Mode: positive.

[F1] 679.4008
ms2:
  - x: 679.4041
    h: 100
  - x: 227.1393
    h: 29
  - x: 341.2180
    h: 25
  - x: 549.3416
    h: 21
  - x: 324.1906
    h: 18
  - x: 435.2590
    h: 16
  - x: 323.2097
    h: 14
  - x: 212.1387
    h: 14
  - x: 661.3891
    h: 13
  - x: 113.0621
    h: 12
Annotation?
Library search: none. No formula scored well. Eluted at 2.7 min.

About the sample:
Organism: Trachymyrmex septentrionalis fungus garden with fungus
MS platform: maXis
Extract: dichloromethane-methanol 2:1
Method: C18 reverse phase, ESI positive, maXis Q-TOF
Strain: JKS1884
Material: fungus garden
Title: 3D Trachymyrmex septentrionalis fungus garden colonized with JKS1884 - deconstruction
